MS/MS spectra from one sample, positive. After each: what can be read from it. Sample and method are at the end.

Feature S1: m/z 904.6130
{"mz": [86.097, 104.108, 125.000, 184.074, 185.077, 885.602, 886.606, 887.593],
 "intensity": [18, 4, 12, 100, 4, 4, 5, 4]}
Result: Ion C51H87NO10P+, likely [M+H]+ of C51H86NO10P; structure open. Class: Glycerophospholipids. Estimated probability 0.72. Elutes at 13.2 min.
Peaks: 886.606 = C51H85NO9P+ (H2O lost); 125.000 = C2H6O4P+; 104.108 = C5H14NO+; 86.097 = C5H12N+
Structure candidates for C51H86NO10P [M+H]+, most likely first: CCCCCCC=CCC=CCC=CCCCCCCCCC(=O)OCC(COP(=O)([O-])OCC[N+](C)(C)C)OC(=O)CCCC=CCC1C=CC(=O)C1C=CC(O)CCCCC, p=0.08; CCCCCCC=CCC=CCC=CCCCCCCCCC(=O)OC(COC(=O)CCCC=CCC1C=CC(=O)C1C=CC(O)CCCCC)COP(=O)([O-])OCC[N+](C)(C)C, p=0.06; something else, p=0.86

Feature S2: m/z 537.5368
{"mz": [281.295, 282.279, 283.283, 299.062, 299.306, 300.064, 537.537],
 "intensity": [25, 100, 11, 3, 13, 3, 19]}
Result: [M+H]+ of C34H68N2O2; probably N-[2-(hexadecanoylamino)ethyl]hexadecanamide, CCCCCCCCCCCCCCCC(=O)NCCNC(=O)CCCCCCCCCCCCCCC or a near isomer. Estimated probability 0.73. Elutes at 13.2 min.
Peaks: 537.537 = C34H69N2O2+ (precursor); 299.306 = C18H39N2O+; 282.279 = C18H36NO+; 281.295 = C18H37N2+
Structure candidates for C34H68N2O2 [M+H]+, most likely first: N-[2-(hexadecanoylamino)ethyl]hexadecanamide, CCCCCCCCCCCCCCCC(=O)NCCNC(=O)CCCCCCCCCCCCCCC, p=0.73; 2-hexyl-N-[2-(2-hexyldecanoylamino)ethyl]decanamide, CCCCCCCCC(CCCCCC)C(=O)NCCNC(=O)C(CCCCCC)CCCCCCCC, p=0.04; something else, p=0.23

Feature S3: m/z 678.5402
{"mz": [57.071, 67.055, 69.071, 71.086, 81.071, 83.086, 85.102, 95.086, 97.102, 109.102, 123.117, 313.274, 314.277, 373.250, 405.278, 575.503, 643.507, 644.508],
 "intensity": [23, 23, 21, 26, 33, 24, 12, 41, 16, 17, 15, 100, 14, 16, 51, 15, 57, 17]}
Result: Mass differences fit H2O + NH3 to 643.507. Small ions: 123.117 C9H15+, 109.102 C8H13+, 97.102 C7H13+, 95.086 C7H11+, 85.102 C6H13+, 83.086 C6H11+, 81.071 C6H9+, 71.086 C5H11+, 69.071 C5H9+, 67.055 C5H7+, 57.071 C4H9+. Tentative formulas, best first: C37H77NO7P+ (97% of fragment height). Elutes at 13.3 min.

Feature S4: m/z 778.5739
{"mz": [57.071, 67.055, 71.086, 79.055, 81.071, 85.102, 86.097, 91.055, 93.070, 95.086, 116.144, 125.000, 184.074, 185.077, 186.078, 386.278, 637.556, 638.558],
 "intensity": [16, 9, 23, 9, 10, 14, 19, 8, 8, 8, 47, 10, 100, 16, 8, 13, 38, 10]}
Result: Ion formula C45H81NO7P+; adduct and structure open. This scan alone may not settle the call. Estimated probability 0.94. Elutes at 13.3 min.
Peaks: 125.000 = C2H6O4P+; 116.144 = C7H18N+; 95.086 = C7H11+; 93.070 = C7H9+; 91.055 = C7H7+; 86.097 = C5H12N+; 85.102 = C6H13+; 81.071 = C6H9+; 79.055 = C6H7+; 71.086 = C5H11+; 67.055 = C5H7+; 57.071 = C4H9+

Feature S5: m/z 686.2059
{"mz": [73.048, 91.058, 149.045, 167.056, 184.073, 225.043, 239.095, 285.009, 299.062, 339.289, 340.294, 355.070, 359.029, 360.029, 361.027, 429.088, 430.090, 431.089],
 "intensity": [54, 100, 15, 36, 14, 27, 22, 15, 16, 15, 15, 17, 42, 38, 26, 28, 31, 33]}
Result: No annotation. Elutes at 13.4 min.

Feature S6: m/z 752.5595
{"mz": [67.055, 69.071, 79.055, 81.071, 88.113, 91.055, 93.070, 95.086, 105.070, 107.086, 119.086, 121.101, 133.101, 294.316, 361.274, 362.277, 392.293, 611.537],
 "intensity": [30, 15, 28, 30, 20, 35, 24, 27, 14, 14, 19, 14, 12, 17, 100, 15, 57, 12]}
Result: Tentatively the lipid PE O-38:5 (C43H78NO7P, [M+H]+). Estimated probability 0.50. Elutes at 13.4 min.
Peaks: 392.293 = C20H43NO4P+; 361.274 = C23H37O3+; 294.316 = C20H40N+; 133.101 = C10H13+; 121.101 = C9H13+; 119.086 = C9H11+; 107.086 = C8H11+; 105.070 = C8H9+; 95.086 = C7H11+; 93.070 = C7H9+; 91.055 = C7H7+; 88.113 = C5H14N+; 81.071 = C6H9+; 79.055 = C6H7+; 69.071 = C5H9+; 67.055 = C5H7+

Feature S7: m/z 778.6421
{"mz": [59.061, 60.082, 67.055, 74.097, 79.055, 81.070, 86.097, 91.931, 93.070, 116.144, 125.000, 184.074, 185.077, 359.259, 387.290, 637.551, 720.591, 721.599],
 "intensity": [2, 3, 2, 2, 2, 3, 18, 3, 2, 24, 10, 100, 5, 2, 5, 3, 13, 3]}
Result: Small ions: 116.144 C7H18N+, 86.097 C5H12N+. Elutes at 13.5 min.

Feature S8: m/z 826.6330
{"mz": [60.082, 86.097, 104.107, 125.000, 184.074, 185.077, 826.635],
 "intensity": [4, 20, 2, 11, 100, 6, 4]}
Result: Ion formula probably C47H89NO8P+. Estimated probability 0.87. Elutes at 13.6 min.
Peaks: 826.635 = C47H89NO8P+ (precursor); 125.000 = C2H6O4P+; 86.097 = C5H12N+

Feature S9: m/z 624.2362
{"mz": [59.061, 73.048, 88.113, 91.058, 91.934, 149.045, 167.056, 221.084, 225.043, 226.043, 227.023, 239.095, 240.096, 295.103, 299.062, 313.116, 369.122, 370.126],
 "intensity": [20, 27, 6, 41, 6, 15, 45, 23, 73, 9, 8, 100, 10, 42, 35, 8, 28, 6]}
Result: Likely siloxane background ion. Estimated probability 0.95. Elutes at 13.6 min.

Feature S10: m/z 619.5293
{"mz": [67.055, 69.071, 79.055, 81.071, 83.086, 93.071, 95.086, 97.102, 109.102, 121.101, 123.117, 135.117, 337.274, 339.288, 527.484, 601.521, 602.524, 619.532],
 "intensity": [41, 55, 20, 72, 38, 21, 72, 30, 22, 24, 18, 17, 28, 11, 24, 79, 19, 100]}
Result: Ion C39H71O5+, likely [M+H]+ of C39H70O5; structure open. Estimated probability 0.81. Elutes at 13.6 min.
Peaks: 619.532 = C39H71O5+ (precursor); 601.521 = C39H69O4+ (H2O lost); 527.484 = C36H63O2+ (C3H8O3 lost); 337.274 = C21H37O3+; 135.117 = C10H15+; 123.117 = C9H15+; 121.101 = C9H13+; 109.102 = C8H13+; 97.102 = C7H13+; 95.086 = C7H11+; 93.071 = C7H9+; 83.086 = C6H11+; 81.071 = C6H9+; 79.055 = C6H7+; 69.071 = C5H9+; 67.055 = C5H7+

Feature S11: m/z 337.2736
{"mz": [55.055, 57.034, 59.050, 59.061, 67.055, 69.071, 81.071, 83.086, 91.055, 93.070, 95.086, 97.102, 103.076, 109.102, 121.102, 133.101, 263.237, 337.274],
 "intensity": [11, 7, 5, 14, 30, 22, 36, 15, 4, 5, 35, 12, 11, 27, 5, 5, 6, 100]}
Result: Ion formula probably C21H37O3+. Estimated probability 0.80. Elutes at 13.6 min.
Peaks: 337.274 = C21H37O3+ (precursor); 263.237 = C18H31O+ (C3H6O2 lost); 133.101 = C10H13+; 121.102 = C9H13+; 109.102 = C8H13+; 103.076 = C5H11O2+; 97.102 = C7H13+; 95.086 = C7H11+; 93.070 = C7H9+; 91.055 = C7H7+; 83.086 = C6H11+; 81.071 = C6H9+; 69.071 = C5H9+; 67.055 = C5H7+; 59.050 = C3H7O+; 57.034 = C3H5O+; 55.055 = C4H7+

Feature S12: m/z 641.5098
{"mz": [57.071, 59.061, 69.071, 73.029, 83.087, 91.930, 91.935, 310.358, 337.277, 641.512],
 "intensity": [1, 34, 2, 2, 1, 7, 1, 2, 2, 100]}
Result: Ion formula probably C39H70NaO5+. This scan alone may not settle the call. Elutes at 13.6 min.

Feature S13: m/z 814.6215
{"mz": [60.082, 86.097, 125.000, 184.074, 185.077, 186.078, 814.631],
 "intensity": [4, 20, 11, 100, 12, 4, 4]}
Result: Tentatively the lipid PC 38:3 (C46H86NO8P, [M+H]+). The selected precursor is its M+2 isotope peak. Estimated probability 0.54. Elutes at 13.6 min.

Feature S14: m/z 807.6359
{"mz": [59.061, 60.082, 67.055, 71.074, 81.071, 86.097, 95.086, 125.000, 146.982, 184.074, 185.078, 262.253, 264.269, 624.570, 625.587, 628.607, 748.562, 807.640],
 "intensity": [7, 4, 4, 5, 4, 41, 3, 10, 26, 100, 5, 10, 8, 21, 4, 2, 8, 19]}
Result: Ion formula probably C45H89N2NaO6P+. Estimated probability 0.77. Elutes at 13.6 min.
Peaks: 807.640 = C45H89N2NaO6P+ (precursor); 748.562 = C42H80NNaO6P+ (C3H9N lost); 86.097 = C5H12N+; 59.061 = C2H7N2+

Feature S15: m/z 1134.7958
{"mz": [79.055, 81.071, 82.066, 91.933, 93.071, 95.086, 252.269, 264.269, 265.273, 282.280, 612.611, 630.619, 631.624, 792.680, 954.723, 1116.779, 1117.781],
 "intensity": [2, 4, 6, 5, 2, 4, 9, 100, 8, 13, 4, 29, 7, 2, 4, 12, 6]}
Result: Ion C60H112NO18+, likely [M+H]+ of C60H111NO18; structure open. Estimated probability 0.99. Elutes at 13.7 min.
Peaks: 1116.779 = C60H110NO17+ (H2O lost); 630.619 = C42H80NO2+; 282.280 = C18H36NO+; 264.269 = C18H34N+; 252.269 = C17H34N+; 95.086 = C7H11+; 82.066 = C5H8N+
Structure candidates for C60H111NO18 [M+H]+, most likely first: CCCCCCCCC=CCCCCCCCCCCCCCC(=O)NC(COC1OC(CO)C(OC2OC(CO)C(OC3OC(CO)C(O)C(O)C3O)C(O)C2O)C(O)C1O)C(O)C=CCCCCCCCCCCCCC, p=0.30; iGb3Cer d18:1/24:1, CCCCCCCCC=CCCCCCCCCCCCCCC(=O)NC(COC1OC(CO)C(OC2OC(CO)C(O)C(OC3OC(CO)C(O)C(O)C3O)C2O)C(O)C1O)C(O)C=CCCCCCCCCCCCCC, p=0.12; something else, p=0.58

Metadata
Source: Homo sapiens
Acquired on: Q-Exactive
Preparation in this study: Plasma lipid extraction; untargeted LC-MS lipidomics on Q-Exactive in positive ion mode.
Clinical group: early-stage lung cancer
Method: positive mode LC-MS, Q-Exactive
Material: plasma
Title: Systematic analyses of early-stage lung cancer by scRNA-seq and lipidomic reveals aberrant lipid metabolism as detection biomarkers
